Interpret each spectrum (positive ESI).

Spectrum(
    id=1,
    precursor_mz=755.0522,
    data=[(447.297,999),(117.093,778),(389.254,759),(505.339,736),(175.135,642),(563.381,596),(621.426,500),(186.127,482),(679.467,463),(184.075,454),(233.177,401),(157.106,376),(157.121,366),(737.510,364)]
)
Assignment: By mass alone: 117.093 C6H13O2+. No confident formula. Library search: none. It comes off at 9.4 min.

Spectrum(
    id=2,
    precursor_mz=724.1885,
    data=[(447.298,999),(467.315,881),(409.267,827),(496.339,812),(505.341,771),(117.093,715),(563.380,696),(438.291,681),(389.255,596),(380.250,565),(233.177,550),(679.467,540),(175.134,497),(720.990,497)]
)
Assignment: By mass alone: 117.093 C6H13O2+. No confident formula. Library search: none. It comes off at 9.5 min.

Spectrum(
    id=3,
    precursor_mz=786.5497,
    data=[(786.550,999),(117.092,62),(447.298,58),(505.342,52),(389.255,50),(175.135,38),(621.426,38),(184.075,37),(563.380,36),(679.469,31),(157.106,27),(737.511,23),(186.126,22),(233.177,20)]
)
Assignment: Tentatively the lipid PC O-36:6 (C44H78NO7P, [M+Na]+). Another ion of the same compound would help confirm this. It comes off at 9.6 min.

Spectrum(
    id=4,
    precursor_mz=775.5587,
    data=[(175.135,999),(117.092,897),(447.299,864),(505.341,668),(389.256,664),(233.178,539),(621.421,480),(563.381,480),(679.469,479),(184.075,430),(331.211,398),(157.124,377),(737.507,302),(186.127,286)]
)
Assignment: By mass alone: 157.124 C9H17O2+. No confident formula. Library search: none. It comes off at 9.6 min.

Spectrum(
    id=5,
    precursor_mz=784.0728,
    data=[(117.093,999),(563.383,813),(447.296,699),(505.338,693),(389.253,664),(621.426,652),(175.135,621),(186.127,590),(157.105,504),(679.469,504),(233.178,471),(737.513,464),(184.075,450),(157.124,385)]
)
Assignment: By mass alone: 117.093 C6H13O2+. No confident formula. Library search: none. It comes off at 9.6 min.

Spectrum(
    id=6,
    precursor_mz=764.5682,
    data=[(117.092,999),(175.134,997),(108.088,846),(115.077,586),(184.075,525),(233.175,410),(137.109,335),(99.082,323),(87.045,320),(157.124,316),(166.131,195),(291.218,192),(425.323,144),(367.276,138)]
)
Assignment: Tentatively the lipid PC O-36:6 (C44H78NO7P, [M+H]+). This scan alone may not settle the call. It comes off at 9.6 min.

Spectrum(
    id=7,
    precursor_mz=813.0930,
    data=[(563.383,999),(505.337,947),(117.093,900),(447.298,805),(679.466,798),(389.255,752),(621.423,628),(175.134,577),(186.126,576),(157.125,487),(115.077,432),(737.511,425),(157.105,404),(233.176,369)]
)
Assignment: By mass alone: 157.125 C9H17O2+, 117.093 C6H13O2+, 115.077 C6H11O2+. No confident formula. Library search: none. It comes off at 9.8 min.

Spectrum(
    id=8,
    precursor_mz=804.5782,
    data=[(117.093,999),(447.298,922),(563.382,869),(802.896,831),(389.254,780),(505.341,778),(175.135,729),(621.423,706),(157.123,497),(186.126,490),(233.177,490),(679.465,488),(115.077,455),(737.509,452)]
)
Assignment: By mass alone: 117.093 C6H13O2+. No confident formula. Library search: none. It comes off at 9.8 min.

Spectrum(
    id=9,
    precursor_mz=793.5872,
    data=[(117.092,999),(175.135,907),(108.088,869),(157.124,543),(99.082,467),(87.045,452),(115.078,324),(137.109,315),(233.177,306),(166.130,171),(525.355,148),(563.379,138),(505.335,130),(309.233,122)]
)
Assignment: By mass alone: 137.109 C8H13N2+, 87.045 C4H7O2+. No confident formula. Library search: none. It comes off at 9.9 min.

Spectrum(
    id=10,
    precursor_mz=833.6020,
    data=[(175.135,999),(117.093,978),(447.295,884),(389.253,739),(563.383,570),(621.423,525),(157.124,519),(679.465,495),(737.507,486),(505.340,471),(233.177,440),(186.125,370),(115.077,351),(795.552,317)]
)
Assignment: By mass alone: 117.093 C6H13O2+. No confident formula. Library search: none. It comes off at 10.1 min.

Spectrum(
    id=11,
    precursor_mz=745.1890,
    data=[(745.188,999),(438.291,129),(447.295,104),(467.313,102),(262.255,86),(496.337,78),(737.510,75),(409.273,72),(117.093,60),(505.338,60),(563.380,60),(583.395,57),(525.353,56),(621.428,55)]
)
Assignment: No confident formula. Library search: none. It comes off at 10.1 min.

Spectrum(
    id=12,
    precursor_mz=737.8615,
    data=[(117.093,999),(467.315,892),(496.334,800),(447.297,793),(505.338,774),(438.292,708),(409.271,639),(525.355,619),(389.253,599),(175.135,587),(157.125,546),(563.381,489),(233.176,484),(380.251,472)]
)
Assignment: By mass alone: 157.125 C9H17O2+. No confident formula. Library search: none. It comes off at 10.2 min.

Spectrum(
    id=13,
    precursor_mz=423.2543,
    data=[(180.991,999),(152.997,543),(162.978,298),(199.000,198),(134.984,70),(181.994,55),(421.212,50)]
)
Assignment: Ion C20H40O7P+, likely [M+H]+ of C20H39O7P; structure open. This scan alone may not settle the call. It comes off at 10.5 min.
Ranked candidates for C20H39O7P [M+H]+: dibutyl 2-dibutoxyphosphorylbutanedioate, CCCCOC(=O)CC(C(=O)OCCCC)P(=O)(OCCCC)OCCCC, p=0.26; (1,4-dioctoxy-1,4-dioxobutan-2-yl)phosphonic acid, CCCCCCCCOC(=O)CC(C(=O)OCCCCCCCC)P(=O)(O)O, p=0.10; other, p=0.64

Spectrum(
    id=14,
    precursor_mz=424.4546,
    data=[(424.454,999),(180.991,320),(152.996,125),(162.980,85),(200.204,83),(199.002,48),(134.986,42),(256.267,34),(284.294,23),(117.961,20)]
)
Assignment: Composition C28H58NO+; not identified further. This scan alone may not settle the call. It comes off at 10.9 min.

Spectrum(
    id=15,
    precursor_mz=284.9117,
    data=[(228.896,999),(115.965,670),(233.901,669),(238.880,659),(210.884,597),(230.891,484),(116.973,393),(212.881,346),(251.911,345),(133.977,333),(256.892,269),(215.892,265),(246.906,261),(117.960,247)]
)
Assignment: Reads as inorganic or metal-containing ion. It comes off at 11.1 min.

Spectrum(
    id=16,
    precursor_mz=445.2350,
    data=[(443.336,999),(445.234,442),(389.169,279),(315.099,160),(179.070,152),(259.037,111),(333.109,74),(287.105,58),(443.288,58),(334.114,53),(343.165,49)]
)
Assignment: Losses from the precursor: C4H8 to 389.169. Best ion formula, uncertain: C20H39NaO7P+. It comes off at 11.1 min.

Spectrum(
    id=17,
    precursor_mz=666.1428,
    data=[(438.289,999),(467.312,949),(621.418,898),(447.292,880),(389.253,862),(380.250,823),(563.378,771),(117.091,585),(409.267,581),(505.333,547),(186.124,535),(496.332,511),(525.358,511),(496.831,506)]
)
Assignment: No confident formula. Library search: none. It comes off at 11.2 min.

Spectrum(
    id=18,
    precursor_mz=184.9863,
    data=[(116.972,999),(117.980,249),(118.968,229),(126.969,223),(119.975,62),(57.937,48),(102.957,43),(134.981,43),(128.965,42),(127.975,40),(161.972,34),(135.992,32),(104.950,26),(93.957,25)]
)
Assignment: Reads as inorganic or metal-containing ion. It comes off at 11.5 min.

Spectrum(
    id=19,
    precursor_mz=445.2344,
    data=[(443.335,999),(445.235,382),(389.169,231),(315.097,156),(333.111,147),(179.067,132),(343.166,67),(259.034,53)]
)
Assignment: Losses from the precursor: C4H8 to 389.169. Best ion formula, uncertain: C20H39NaO7P+. It comes off at 11.7 min.

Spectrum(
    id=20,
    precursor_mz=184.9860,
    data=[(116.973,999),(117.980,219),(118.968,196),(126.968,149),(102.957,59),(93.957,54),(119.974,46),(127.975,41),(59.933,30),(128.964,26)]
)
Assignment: Reads as inorganic or metal-containing ion. It comes off at 11.7 min.

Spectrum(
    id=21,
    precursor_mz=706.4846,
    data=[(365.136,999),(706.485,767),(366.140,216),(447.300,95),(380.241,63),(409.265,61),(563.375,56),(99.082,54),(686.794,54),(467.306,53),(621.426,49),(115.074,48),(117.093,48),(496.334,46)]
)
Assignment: By mass alone: 99.082 C6H11O+. Tentative formulas, best first: C40H69NO7P+ 0.21. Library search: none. It comes off at 11.7 min.

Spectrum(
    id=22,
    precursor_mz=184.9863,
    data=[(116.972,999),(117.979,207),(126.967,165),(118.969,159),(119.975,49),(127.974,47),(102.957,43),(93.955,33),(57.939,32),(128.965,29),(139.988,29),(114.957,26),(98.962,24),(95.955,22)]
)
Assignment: Reads as inorganic or metal-containing ion. It comes off at 11.7 min.

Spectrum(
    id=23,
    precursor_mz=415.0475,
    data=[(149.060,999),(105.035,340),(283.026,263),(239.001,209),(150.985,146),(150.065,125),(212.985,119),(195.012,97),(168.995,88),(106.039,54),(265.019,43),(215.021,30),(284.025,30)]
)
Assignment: Tentative formulas, best first: C18H16NaO8S+ 0.17. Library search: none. It comes off at 12.5 min.

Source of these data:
Species: Homo sapiens
MS platform: maXis
Preparation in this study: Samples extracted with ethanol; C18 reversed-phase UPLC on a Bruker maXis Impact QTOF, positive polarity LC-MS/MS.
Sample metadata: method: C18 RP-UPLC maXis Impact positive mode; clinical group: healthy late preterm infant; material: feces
